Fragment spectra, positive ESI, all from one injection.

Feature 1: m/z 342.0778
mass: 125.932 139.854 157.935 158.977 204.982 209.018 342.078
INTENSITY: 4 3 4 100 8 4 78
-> [M+H]+ of C15H17Cl2N3O2; best candidate, uncertain: Propiconazole, CCCC1COC(Cn2cncn2)(c2ccc(Cl)cc2Cl)O1. Confidence 0.64. Eluted at 300 s.
Structure candidates for C15H17Cl2N3O2 [M+H]+, most likely first: Propiconazole, CCCC1COC(Cn2cncn2)(c2ccc(Cl)cc2Cl)O1 64% | none of these 36%
Fragment ions: 158.977 = C7H5Cl2+ | 204.982 = C8H7Cl2O2+ | 342.078 = C15H18Cl2N3O2+ (precursor)

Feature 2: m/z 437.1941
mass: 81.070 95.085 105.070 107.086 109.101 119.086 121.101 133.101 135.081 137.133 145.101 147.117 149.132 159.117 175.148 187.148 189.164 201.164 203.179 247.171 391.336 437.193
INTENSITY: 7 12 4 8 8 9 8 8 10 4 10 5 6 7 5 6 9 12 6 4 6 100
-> Low-mass fragments fit 159.117 C12H15+, 145.101 C11H13+, 107.086 C8H11+, 81.070 C6H9+. No formula scored well. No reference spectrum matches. Eluted at 306 s.

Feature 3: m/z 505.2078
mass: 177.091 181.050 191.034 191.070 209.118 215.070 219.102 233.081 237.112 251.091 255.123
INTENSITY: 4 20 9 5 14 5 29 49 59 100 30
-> Ion formula probably C26H33O10+. Confidence 0.54. Eluted at 317 s.
Fragment ions: 177.091 = C11H13O2+ | 181.050 = C9H9O4+ | 191.034 = C10H7O4+ | 191.070 = C11H11O3+ | 209.118 = C12H17O3+ | 215.070 = C13H11O3+ | 219.102 = C13H15O3+ | 233.081 = C13H13O4+ | 237.112 = C13H17O4+ | 251.091 = C13H15O5+ | 255.123 = C13H19O5+

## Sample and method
Listed for the study as a whole: Pseudomonas, Bacillus, Melon
MS platform: Q Exactive
Material: soil
Treatment: Bacillus FZB42
Title: bacterized plants
